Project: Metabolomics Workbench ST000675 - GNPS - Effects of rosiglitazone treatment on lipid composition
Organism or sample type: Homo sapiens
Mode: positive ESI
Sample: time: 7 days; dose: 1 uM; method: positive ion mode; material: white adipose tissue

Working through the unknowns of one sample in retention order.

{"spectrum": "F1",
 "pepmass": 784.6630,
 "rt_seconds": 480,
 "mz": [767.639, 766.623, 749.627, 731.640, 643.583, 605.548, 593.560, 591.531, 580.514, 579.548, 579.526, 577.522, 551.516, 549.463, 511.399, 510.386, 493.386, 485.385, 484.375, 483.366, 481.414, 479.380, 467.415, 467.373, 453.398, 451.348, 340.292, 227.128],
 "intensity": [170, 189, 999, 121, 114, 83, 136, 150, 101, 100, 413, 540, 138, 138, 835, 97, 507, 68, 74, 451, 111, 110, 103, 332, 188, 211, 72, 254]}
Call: Tentative composition C46H90NO8+.
Assigned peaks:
- 767.639 C46H87O8+ (loss of NH3)
- 749.627 C46H85O7+ (loss of H2O + NH3)
- 731.640 C43H87O8+ (loss of C3H3N)
- 605.548 C39H73O4+
- 577.522 C37H69O4+
- 511.399 C30H55O6+
- 485.385 C28H53O6+
- 483.366 C28H51O6+
- 467.415 C29H55O4+
- 467.373 C28H51O5+
- 453.398 C28H53O4+
- 227.128 C12H19O4+

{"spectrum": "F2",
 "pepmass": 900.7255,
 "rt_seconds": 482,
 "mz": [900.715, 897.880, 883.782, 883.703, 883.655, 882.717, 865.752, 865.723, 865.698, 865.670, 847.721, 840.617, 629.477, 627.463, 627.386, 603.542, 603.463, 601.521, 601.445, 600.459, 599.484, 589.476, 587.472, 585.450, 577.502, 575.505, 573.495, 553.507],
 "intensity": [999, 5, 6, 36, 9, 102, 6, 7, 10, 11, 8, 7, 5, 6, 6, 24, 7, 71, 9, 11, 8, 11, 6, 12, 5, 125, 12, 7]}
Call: Tentative composition C55H98NO8+.
Assigned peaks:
- 883.703 C55H95O8+ (loss of NH3)
- 882.717 C55H96NO7+ (loss of H2O)
- 865.698 C55H93O7+ (loss of H2O + NH3)
- 629.477 C39H65O6+
- 627.463 C39H63O6+
- 603.463 C37H63O6+
- 601.521 C39H69O4+
- 601.445 C37H61O6+
- 587.472 C37H63O5+
- 585.450 C37H61O5+
- 575.505 C37H67O4+

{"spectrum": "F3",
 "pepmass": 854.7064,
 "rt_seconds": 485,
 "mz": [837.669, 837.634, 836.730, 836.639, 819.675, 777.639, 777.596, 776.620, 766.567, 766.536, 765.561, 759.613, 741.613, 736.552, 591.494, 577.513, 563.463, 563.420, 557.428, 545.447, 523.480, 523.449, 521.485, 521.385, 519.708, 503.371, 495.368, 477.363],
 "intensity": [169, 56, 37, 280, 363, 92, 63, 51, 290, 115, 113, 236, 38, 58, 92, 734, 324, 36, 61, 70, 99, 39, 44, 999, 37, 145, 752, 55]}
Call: Tentative composition C47H98N3NaO6P+. Another ion of the same compound would help confirm this.

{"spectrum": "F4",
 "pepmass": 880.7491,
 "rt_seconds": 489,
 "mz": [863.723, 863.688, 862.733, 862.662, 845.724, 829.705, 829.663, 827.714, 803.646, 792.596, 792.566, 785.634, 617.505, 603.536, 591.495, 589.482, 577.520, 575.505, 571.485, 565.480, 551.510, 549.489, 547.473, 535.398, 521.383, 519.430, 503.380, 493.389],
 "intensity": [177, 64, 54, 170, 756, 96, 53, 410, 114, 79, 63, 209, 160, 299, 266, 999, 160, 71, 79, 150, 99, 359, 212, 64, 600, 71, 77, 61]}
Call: Tentative composition C53H102NO8+.
Assigned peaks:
- 845.724 C53H97O7+ (loss of H2O + NH3)
- 827.714 C53H95O6+ (loss of 2 H2O + NH3)
- 617.505 C35H69O8+
- 603.536 C39H71O4+
- 591.495 C37H67O5+
- 577.520 C37H69O4+
- 575.505 C37H67O4+
- 565.480 C35H65O5+
- 551.510 C35H67O4+
- 549.489 C35H65O4+
- 547.473 C35H63O4+
- 493.389 C30H53O5+

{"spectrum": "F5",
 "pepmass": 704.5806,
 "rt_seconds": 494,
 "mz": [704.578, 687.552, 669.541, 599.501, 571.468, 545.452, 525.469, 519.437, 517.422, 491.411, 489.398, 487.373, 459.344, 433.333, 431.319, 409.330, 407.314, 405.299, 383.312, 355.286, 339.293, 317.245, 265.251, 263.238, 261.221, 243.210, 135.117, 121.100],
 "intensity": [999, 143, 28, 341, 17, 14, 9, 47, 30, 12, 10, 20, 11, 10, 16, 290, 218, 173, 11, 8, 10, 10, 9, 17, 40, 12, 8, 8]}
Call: Likely formula C43H74O6 ([M+NH4]+, ion C43H78NO6+). Likely class: Glycerolipids.
Assigned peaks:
- 704.578 C43H78NO6+ (precursor)
- 599.501 C39H67O4+
- 431.319 C27H43O4+
- 409.330 C25H45O4+
- 407.314 C25H43O4+
- 405.299 C25H41O4+
- 263.238 C18H31O+
- 261.221 C18H29O+

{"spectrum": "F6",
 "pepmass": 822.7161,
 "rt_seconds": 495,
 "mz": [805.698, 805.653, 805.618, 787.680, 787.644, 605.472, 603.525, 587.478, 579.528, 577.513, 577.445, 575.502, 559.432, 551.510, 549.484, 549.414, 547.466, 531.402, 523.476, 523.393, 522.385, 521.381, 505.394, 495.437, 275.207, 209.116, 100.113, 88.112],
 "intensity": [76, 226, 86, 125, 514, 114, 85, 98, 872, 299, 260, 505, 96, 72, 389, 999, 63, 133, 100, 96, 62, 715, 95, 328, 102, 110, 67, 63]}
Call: Fragments with one fitting formula: 100.113 C6H14N+, 88.112 C5H14N+.

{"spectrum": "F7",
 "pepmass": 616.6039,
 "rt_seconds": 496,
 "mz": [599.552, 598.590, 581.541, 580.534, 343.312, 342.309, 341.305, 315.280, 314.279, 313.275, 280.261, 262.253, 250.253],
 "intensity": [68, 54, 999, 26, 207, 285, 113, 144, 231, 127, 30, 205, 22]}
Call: Tentative composition C41H78NO2+. Another ion of the same compound would help confirm this. Much of the strong signal is not assigned to this ion.

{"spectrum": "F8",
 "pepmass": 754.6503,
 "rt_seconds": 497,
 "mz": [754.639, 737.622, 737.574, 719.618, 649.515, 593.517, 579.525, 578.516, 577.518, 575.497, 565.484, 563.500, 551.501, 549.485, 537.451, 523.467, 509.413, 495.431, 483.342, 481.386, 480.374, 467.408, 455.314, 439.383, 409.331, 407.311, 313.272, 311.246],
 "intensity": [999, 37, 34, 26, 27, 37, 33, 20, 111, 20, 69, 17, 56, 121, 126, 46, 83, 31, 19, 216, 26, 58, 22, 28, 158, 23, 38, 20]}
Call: Tentative composition C45H88NO7+.
Assigned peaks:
- 719.618 C45H83O6+ (loss of H2O + NH3)
- 593.517 C37H69O5+
- 578.516 C36H68NO4+
- 577.518 C37H69O4+
- 565.484 C35H65O5+
- 551.501 C35H67O4+
- 549.485 C35H65O4+
- 537.451 C33H61O5+
- 481.386 C29H53O5+
- 467.408 C29H55O4+
- 439.383 C27H51O4+
- 409.331 C25H45O4+
- 313.272 C19H37O3+
